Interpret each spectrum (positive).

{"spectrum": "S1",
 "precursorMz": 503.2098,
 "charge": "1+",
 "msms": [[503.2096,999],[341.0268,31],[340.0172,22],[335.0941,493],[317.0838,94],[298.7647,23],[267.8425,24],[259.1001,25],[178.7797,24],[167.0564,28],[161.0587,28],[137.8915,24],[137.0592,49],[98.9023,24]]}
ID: Ion formula probably C21H36NaO12+. RT = 4.2 min.
Annotated peaks: 503.2096 C21H36NaO12+ (precursor); 335.0941 C11H20NaO10+ (C10H16O2 lost); 317.0838 C11H18NaO9+ (C10H18O3 lost); 137.0592 C8H9O2+

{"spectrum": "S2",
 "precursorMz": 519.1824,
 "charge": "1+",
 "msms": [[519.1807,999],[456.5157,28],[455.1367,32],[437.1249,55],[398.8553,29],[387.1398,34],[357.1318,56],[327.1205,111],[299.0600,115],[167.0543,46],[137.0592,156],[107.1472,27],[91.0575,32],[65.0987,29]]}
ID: Ion C24H32NaO11+, likely [M+Na]+ of C24H32O11; structure open. This scan alone may not settle the call. RT = 4.3 min.
Annotated peaks: 519.1807 C24H32NaO11+ (precursor); 387.1398 C19H24NaO7+ (C5H8O4 lost); 357.1318 C18H22NaO6+ (C6H10O5 lost); 327.1205 C17H20NaO5+ (C7H12O6 lost); 167.0543 C5H11O6+; 137.0592 C8H9O2+

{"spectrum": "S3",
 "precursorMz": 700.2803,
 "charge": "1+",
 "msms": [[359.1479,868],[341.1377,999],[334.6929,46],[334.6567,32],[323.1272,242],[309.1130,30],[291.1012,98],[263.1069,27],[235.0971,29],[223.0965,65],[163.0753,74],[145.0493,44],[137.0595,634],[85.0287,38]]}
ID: [M+NH4]+ of C32H42O16; a weak lead is Matairesinol 4'-O-beta-gentiobioside, COc1cc(CC2COC(=O)C2Cc2ccc(OC3OC(COC4OC(CO)C(O)C(O)C4O)C(O)C(O)C3O)c(OC)c2)ccc1O or something close to it. Class: Lignan glycosides. RT = 4.3 min.
Chance of each structure for C32H42O16 [M+NH4]+: Matairesinol 4'-O-beta-gentiobioside, COc1cc(CC2COC(=O)C2Cc2ccc(OC3OC(COC4OC(CO)C(O)C(O)C4O)C(O)C(O)C3O)c(OC)c2)ccc1O 0.18; COc1cc(CC2COC(=O)C2Cc2ccc(OC3OC(CO)C(O)C(O)C3O)c(OC)c2)ccc1OC1OC(CO)C(O)C(O)C1O 0.05; not listed 0.77
Annotated peaks: 359.1479 C20H23O6+; 341.1377 C20H21O5+; 323.1272 C20H19O4+; 291.1012 C19H15O3+; 223.0965 C12H15O4+; 163.0753 C10H11O2+; 145.0493 C6H9O4+; 137.0595 C8H9O2+

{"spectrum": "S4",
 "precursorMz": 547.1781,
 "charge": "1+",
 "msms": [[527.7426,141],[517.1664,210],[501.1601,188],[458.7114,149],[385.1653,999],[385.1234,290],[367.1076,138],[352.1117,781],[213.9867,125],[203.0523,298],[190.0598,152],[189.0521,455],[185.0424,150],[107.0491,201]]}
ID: Ion formula probably C25H32NaO12+. RT = 4.3 min.
Annotated peaks: 517.1664 C24H30NaO11+ (CH2O lost); 385.1653 C22H25O6+ (C3H7NaO6 lost); 352.1117 C15H21NaO8+•; 203.0523 C6H12NaO6+; 190.0598 C9H11NaO3+•; 189.0521 C9H10NaO3+; 185.0424 C6H10NaO5+; 107.0491 C7H7O+

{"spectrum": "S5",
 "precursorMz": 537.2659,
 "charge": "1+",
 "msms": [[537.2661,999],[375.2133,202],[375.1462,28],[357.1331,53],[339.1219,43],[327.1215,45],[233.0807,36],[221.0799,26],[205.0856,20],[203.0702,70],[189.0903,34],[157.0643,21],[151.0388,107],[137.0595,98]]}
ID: Ion formula probably C26H42NaO10+. This ion alone may not settle the call. RT = 4.3 min.
Annotated peaks: 537.2661 C26H42NaO10+ (precursor); 375.2133 C20H32NaO5+ (C6H10O5 lost); 233.0807 C13H13O4+; 221.0799 C12H13O4+; 205.0856 C12H13O3+; 203.0702 C12H11O3+; 189.0903 C12H13O2+; 157.0643 C11H9O+; 151.0388 C8H7O3+; 137.0595 C8H9O2+

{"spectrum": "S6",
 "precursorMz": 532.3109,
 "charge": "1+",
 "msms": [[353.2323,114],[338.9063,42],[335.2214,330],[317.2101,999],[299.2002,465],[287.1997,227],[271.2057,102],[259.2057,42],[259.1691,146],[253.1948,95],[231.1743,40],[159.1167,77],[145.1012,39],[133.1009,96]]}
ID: Ion C26H46NO10+, likely [M+NH4]+ of C26H42O10; structure open. Some main peaks are unassigned, so the spectrum may be mixed. RT = 4.3 min

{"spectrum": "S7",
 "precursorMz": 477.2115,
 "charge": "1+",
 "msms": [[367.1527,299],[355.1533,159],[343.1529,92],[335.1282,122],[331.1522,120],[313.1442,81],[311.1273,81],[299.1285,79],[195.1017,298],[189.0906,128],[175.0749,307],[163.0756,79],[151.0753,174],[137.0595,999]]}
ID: Ion C25H33O9+, likely [M+H]+ of C25H32O9; structure open. RT = 4.4 min.
Annotated peaks: 367.1527 C22H23O5+ (C3H10O4 lost); 355.1533 C21H23O5+ (C4H10O4 lost); 343.1529 C20H23O5+ (C5H10O4 lost); 313.1442 C19H21O4+ (C6H12O5 lost); 311.1273 C19H19O4+ (C6H14O5 lost); 299.1285 C18H19O4+ (C7H14O5 lost); 195.1017 C11H15O3+; 189.0906 C12H13O2+; 175.0749 C11H11O2+; 163.0756 C10H11O2+; 151.0753 C9H11O2+; 137.0595 C8H9O2+

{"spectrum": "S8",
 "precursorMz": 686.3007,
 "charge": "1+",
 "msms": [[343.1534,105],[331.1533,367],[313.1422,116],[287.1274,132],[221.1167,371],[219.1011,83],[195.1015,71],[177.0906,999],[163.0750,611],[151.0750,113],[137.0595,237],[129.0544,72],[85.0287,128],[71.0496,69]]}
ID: [M+NH4]+ of C32H44O15; a weak lead is COc1cc(C2Oc3c(OC)cc(CCCOC4OC(CO)C(O)C(O)C4O)cc3C2COC2OC(C)C(O)C(O)C2O)ccc1O or something close to it. Class: 2-arylbenzofuran flavonoids. RT = 4.4 min.
Chance of each structure for C32H44O15 [M+NH4]+: COc1cc(C2Oc3c(OC)cc(CCCO)cc3C2COC2OC(COC3OC(C)C(O)C(O)C3O)C(O)C(O)C2O)ccc1O 0.18; COc1cc(C2Oc3c(OC)cc(CCCOC4OC(CO)C(O)C(O)C4O)cc3C2COC2OC(C)C(O)C(O)C2O)ccc1O 0.14; COc1cc(C2Oc3c(OC)cc(CCCO)cc3C2COC2OC(CO)C(O)C(O)C2O)ccc1OC1OC(C)C(O)C(O)C1O (in silico) 0.06; not listed 0.62
Annotated peaks: 343.1534 C20H23O5+; 331.1533 C19H23O5+; 313.1422 C19H21O4+; 287.1274 C17H19O4+; 221.1167 C13H17O3+; 219.1011 C13H15O3+; 195.1015 C11H15O3+; 177.0906 C11H13O2+; 163.0750 C10H11O2+; 151.0750 C9H11O2+; 137.0595 C8H9O2+; 129.0544 C6H9O3+; 85.0287 C4H5O2+; 71.0496 C4H7O+

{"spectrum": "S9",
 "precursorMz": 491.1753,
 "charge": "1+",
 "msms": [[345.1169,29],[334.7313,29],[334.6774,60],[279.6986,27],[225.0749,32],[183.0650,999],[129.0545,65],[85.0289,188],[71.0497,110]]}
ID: [M+H]+ of C21H30O13; a weak lead is COc1cc(OC2OC(COC3OC(C)C(O)C(O)C3O)C(O)C(O)C2O)cc(O)c1C(C)=O or something close to it. Class: Organooxygen compounds. RT = 4.4 min.
Chance of each structure for C21H30O13 [M+H]+: COc1cc(O)c(C(C)=O)c(OC2OC(COC3OC(C)C(O)C(O)C3O)C(O)C(O)C2O)c1 0.06; COc1cc(OC2OC(COC3OC(C)C(O)C(O)C3O)C(O)C(O)C2O)cc(O)c1C(C)=O 0.05; not listed 0.89
Annotated peaks: 183.0650 C9H11O4+; 129.0545 C6H9O3+; 85.0289 C4H5O2+; 71.0497 C4H7O+

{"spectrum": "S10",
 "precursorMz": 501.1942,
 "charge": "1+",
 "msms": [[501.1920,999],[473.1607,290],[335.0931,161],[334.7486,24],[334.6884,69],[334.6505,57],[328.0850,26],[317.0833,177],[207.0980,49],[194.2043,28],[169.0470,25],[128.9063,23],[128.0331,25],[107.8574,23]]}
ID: Ion formula probably C21H34NaO12+. RT = 4.4 min.
Annotated peaks: 501.1920 C21H34NaO12+ (precursor); 473.1607 C19H30NaO12+ (C2H4 lost); 317.0833 C11H18NaO9+ (C10H16O3 lost); 169.0470 C6H10NaO4+

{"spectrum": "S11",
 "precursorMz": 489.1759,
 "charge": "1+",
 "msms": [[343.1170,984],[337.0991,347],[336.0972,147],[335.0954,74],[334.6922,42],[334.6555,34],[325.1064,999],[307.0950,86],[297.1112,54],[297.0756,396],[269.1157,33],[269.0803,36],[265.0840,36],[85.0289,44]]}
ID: Ion C25H29O10+, likely [M+H]+ of C25H28O10; structure open. RT = 4.5 min.
Annotated peaks: 343.1170 C19H19O6+ (C6H10O4 lost); 325.1064 C19H17O5+ (C6H12O5 lost); 307.0950 C19H15O4+ (C6H14O6 lost); 297.1112 C18H17O4+ (C7H12O6 lost); 297.0756 C17H13O5+ (C8H16O5 lost); 85.0289 C4H5O2+

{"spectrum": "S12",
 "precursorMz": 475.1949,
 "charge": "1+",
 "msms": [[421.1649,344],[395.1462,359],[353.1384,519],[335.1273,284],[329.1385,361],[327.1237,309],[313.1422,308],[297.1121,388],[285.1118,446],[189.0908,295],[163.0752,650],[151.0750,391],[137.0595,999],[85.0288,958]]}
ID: Ion formula probably C25H31O9+. RT = 4.5 min.
Chance of each structure for C25H32O10 [M+H-H2O]+: Massonianoside B, COc1cc(C2Oc3c(O)cc(CCCO)cc3C2CO)ccc1OC1OC(C)C(O)C(O)C1O 0.20; not listed 0.80
Annotated peaks: 421.1649 C25H25O6+ (3 H2O lost); 353.1384 C21H21O5+ (C4H10O4 lost); 329.1385 C19H21O5+ (C6H10O4 lost); 327.1237 C19H19O5+ (C6H12O4 lost); 313.1422 C19H21O4+ (C6H10O5 lost); 297.1121 C18H17O4+ (C7H14O5 lost); 285.1118 C17H17O4+ (C8H14O5 lost); 189.0908 C12H13O2+; 163.0752 C10H11O2+; 151.0750 C9H11O2+; 137.0595 C8H9O2+; 85.0288 C4H5O2+

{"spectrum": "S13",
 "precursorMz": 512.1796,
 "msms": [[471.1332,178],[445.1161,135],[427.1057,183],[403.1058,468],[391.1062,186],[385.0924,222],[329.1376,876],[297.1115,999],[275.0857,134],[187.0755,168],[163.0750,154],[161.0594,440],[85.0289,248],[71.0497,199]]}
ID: Low-mass fragments fit 85.0289 C4H5O2+, 71.0497 C4H7O+. RT = 4.5 min

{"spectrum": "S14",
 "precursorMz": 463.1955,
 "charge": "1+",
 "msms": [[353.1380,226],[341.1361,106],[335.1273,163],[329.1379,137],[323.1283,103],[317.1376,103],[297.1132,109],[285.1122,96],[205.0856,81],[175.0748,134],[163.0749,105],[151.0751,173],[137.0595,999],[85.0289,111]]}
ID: Ion formula probably C24H31O9+. RT = 4.5 min.
Annotated peaks: 353.1380 C21H21O5+ (C3H10O4 lost); 335.1273 C21H19O4+ (C3H12O5 lost); 329.1379 C19H21O5+ (C5H10O4 lost); 317.1376 C18H21O5+ (C6H10O4 lost); 297.1132 C18H17O4+ (C6H14O5 lost); 285.1122 C17H17O4+ (C7H14O5 lost); 205.0856 C12H13O3+; 175.0748 C11H11O2+; 163.0749 C10H11O2+; 151.0751 C9H11O2+; 137.0595 C8H9O2+; 85.0289 C4H5O2+

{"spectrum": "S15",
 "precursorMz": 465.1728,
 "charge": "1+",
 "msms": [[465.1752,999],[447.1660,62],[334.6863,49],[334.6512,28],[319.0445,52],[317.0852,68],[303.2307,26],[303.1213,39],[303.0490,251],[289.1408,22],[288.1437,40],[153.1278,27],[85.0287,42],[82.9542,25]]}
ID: Ion formula probably C21H30NaO10+. RT = 4.6 min.
Annotated peaks: 465.1752 C21H30NaO10+ (precursor); 303.1213 C15H20NaO5+ (C6H10O5 lost); 303.0490 C13H12NaO7+ (C8H18O3 lost); 289.1408 C15H22NaO4+ (C6H8O6 lost); 153.1278 C10H17O+; 85.0287 C4H5O2+

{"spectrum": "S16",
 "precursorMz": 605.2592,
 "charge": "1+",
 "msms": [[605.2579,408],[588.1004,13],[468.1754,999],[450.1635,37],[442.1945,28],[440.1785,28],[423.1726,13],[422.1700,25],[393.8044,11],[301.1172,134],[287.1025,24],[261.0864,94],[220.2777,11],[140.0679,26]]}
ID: Ion C32H37N4O8+, likely [M+H]+ of C32H36N4O8; structure open. RT = 4.6 min.
Annotated peaks: 605.2579 C32H37N4O8+ (precursor); 468.1754 C24H26N3O7+ (C8H11NO lost); 301.1172 C16H17N2O4+; 261.0864 C13H13N2O4+

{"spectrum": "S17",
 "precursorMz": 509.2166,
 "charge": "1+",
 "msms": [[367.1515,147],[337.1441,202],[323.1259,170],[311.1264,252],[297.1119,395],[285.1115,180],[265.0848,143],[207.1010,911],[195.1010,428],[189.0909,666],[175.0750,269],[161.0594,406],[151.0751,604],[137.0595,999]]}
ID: Ion C29H33O8+, likely [M+H]+ of C29H32O8; structure open. RT = 4.7 min.
Annotated peaks: 337.1441 C21H21O4+ (C8H12O4 lost); 311.1264 C19H19O4+ (C10H14O4 lost); 297.1119 C18H17O4+; 285.1115 C17H17O4+; 265.0848 C17H13O3+; 207.1010 C12H15O3+; 195.1010 C11H15O3+; 189.0909 C12H13O2+; 175.0750 C11H11O2+; 161.0594 C10H9O2+; 151.0751 C9H11O2+; 137.0595 C8H9O2+

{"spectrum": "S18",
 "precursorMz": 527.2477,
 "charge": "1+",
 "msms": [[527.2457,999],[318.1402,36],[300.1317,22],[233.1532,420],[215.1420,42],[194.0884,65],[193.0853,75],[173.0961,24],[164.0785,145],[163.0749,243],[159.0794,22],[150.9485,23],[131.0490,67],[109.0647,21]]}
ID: Ion formula probably C26H39O11+. RT = 4.7 min.
Annotated peaks: 527.2457 C26H39O11+ (precursor); 233.1532 C15H21O2+; 215.1420 C15H19O+; 193.0853 C11H13O3+; 173.0961 C12H13O+; 163.0749 C10H11O2+; 131.0490 C9H7O+; 109.0647 C7H9O+

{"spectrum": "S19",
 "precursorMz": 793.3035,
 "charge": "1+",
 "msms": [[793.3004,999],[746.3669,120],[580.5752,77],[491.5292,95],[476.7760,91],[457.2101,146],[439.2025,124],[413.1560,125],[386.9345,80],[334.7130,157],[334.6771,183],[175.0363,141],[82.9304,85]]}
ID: Ion formula probably C37H54KO16+. This ion alone may not settle the call. RT = 4.7 min

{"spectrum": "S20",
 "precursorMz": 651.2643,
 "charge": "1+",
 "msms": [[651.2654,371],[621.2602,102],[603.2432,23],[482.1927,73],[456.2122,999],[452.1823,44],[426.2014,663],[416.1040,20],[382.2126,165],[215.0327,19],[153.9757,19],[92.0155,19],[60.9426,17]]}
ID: Ion formula probably C33H39N4O10+. This scan alone may not settle the call. RT = 4.7 min.
Annotated peaks: 651.2654 C33H39N4O10+ (precursor); 482.1927 C25H28N3O7+ (C8H11NO3 lost); 456.2122 C24H30N3O6+ (C9H9NO4 lost); 452.1823 C24H26N3O6+ (C9H13NO4 lost); 426.2014 C23H28N3O5+; 382.2126 C22H28N3O3+

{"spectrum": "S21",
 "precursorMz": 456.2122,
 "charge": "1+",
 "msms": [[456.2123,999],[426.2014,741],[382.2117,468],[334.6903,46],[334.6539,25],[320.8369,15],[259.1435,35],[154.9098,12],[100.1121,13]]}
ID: Ion formula probably C24H30N3O6+. This scan alone may not settle the call. RT = 4.8 min.
Annotated peaks: 456.2123 C24H30N3O6+ (precursor); 426.2014 C23H28N3O5+ (CH2O lost); 382.2117 C22H28N3O3+ (C2H2O3 lost); 259.1435 C15H19N2O2+ (C9H11NO4 lost)

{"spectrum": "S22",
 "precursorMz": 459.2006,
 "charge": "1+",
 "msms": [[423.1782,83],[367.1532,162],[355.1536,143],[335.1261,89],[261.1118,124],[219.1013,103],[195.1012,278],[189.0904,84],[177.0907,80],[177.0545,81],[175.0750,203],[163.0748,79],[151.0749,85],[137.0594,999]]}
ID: Ion formula probably C25H31O8+. RT = 4.8 min.
Annotated peaks: 423.1782 C25H27O6+ (2 H2O lost); 367.1532 C22H23O5+ (C3H8O3 lost); 355.1536 C21H23O5+ (C4H8O3 lost); 261.1118 C15H17O4+ (C10H14O4 lost); 219.1013 C13H15O3+; 195.1012 C11H15O3+; 189.0904 C12H13O2+; 177.0907 C11H13O2+; 177.0545 C10H9O3+; 175.0750 C11H11O2+; 163.0748 C10H11O2+; 151.0749 C9H11O2+; 137.0594 C8H9O2+

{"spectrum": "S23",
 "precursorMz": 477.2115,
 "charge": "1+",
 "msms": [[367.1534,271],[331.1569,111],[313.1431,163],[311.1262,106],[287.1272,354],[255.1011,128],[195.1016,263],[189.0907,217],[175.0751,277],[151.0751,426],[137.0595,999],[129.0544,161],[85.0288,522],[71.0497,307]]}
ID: Ion C25H33O9+, likely [M+H]+ of C25H32O9; structure open. RT = 4.8 min.
Annotated peaks: 367.1534 C22H23O5+ (C3H10O4 lost); 313.1431 C19H21O4+ (C6H12O5 lost); 311.1262 C19H19O4+ (C6H14O5 lost); 287.1272 C17H19O4+ (C8H14O5 lost); 255.1011 C16H15O3+; 195.1016 C11H15O3+; 189.0907 C12H13O2+; 175.0751 C11H11O2+; 151.0751 C9H11O2+; 137.0595 C8H9O2+; 129.0544 C6H9O3+; 85.0288 C4H5O2+; 71.0497 C4H7O+

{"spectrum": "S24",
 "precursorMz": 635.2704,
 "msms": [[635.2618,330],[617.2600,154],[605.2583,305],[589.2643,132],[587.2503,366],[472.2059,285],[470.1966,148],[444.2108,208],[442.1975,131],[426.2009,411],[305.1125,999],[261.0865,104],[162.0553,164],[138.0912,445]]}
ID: Ion C33H39N4O9+, likely [M+H]+ of C33H38N4O9; structure open. This scan alone may not settle the call. RT = 4.9 min.
Annotated peaks: 617.2600 C33H37N4O8+ (H2O lost); 605.2583 C32H37N4O8+ (CH2O lost); 589.2643 C32H37N4O7+ (CH2O2 lost); 587.2503 C32H35N4O7+ (CH4O2 lost); 472.2059 C24H30N3O7+ (C9H9NO2 lost); 470.1966 C29H28NO5+ (C4H11N3O4 lost); 442.1975 C23H28N3O6+ (C10H11NO3 lost); 426.2009 C23H28N3O5+; 305.1125 C15H17N2O5+; 261.0865 C13H13N2O4+; 162.0553 C9H8NO2+; 138.0912 C8H12NO+

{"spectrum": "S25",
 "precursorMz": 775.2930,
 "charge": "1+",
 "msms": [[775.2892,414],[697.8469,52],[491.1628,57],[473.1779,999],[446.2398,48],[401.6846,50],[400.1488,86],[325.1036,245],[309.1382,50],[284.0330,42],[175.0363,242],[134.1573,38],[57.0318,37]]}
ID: Ion formula probably C37H47N2O16+. This ion alone may not settle the call. RT = 4.9 min.
Annotated peaks: 775.2892 C37H47N2O16+ (precursor); 491.1628 C17H31O16+; 473.1779 C20H29N2O11+; 446.2398 C21H36NO9+; 325.1036 C14H17N2O7+; 309.1382 C22H17N2+

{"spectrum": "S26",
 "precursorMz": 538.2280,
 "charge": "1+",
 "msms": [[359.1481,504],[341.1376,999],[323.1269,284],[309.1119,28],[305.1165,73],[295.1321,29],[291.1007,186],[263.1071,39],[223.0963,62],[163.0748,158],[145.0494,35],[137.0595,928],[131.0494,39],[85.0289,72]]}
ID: [M+NH4]+ of C26H32O11; a weak lead is Matairesinoside, COc1cc(CC2COC(=O)C2Cc2ccc(OC3OC(CO)C(O)C(O)C3O)c(OC)c2)ccc1O or something close to it. RT = 5.0 min.
Chance of each structure for C26H32O11 [M+NH4]+: Matairesinoside, COc1cc(CC2COC(=O)C2Cc2ccc(OC3OC(CO)C(O)C(O)C3O)c(OC)c2)ccc1O 0.53; Styraxlignolide d, COc1cc(CC2C(=O)OCC2Cc2ccc(OC3OC(CO)C(O)C(O)C3O)c(OC)c2)ccc1O 0.08; not listed 0.39
Annotated peaks: 359.1481 C20H23O6+ (C6H13NO5 lost); 341.1376 C20H21O5+ (C6H15NO6 lost); 291.1007 C19H15O3+; 223.0963 C12H15O4+; 163.0748 C10H11O2+; 137.0595 C8H9O2+; 85.0289 C4H5O2+

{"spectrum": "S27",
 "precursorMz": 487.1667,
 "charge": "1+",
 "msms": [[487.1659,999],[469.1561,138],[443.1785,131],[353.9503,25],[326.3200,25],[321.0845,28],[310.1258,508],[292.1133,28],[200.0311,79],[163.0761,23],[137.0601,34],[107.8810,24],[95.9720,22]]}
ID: Ion C22H28N2NaO9+, likely [M+Na]+ of C22H28N2O9; structure open. RT = 5.1 min.
Annotated peaks: 487.1659 C22H28N2NaO9+ (precursor); 469.1561 C22H26N2NaO8+ (H2O lost); 443.1785 C21H28N2NaO7+ (CO2 lost); 321.0845 C16H14N2NaO4+ (C6H14O5 lost); 310.1258 C13H21NNaO6+ (C9H7NO3 lost); 200.0311 C9H7NNaO3+; 163.0761 C10H11O2+; 137.0601 C8H9O2+

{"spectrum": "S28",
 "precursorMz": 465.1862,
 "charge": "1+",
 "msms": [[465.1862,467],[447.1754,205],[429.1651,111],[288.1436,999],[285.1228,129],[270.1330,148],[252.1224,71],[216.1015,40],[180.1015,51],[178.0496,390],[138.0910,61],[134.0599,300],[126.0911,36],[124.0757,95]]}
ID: Ion C22H29N2O9+, likely [M+H]+ of C22H28N2O9; structure open. This scan alone may not settle the call. RT = 5.1 min.
Annotated peaks: 465.1862 C22H29N2O9+ (precursor); 447.1754 C22H27N2O8+ (H2O lost); 429.1651 C22H25N2O7+ (2 H2O lost); 288.1436 C13H22NO6+ (C9H7NO3 lost); 285.1228 C16H17N2O3+ (C6H12O6 lost); 270.1330 C13H20NO5+ (C9H9NO4 lost); 252.1224 C13H18NO4+; 180.1015 C10H14NO2+; 178.0496 C9H8NO3+; 138.0910 C8H12NO+; 134.0599 C8H8NO+; 124.0757 C7H10NO+

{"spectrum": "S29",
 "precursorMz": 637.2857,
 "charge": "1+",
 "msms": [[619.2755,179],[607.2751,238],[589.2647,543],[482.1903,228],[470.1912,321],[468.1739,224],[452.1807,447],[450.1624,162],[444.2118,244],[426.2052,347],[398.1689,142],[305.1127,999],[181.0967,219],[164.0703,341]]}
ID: Ion formula probably C33H41N4O9+. This scan alone may not settle the call. RT = 5.1 min.
Annotated peaks: 619.2755 C33H39N4O8+ (H2O lost); 607.2751 C32H39N4O8+ (CH2O lost); 589.2647 C32H37N4O7+ (CH4O2 lost); 482.1903 C25H28N3O7+ (C8H13NO2 lost); 470.1912 C24H28N3O7+ (C9H13NO2 lost); 452.1807 C24H26N3O6+ (C9H15NO3 lost); 450.1624 C21H26N2O9+•; 444.2118 C23H30N3O6+ (C10H11NO3 lost); 398.1689 C18H26N2O8+•; 305.1127 C15H17N2O5+; 181.0967 C9H13N2O2+; 164.0703 C9H10NO2+

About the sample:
Species: Thuja occidentalis
Acquired on: Orbitrap Fusion
Setting: botanical garden, adult live plants
Material: flower
Project: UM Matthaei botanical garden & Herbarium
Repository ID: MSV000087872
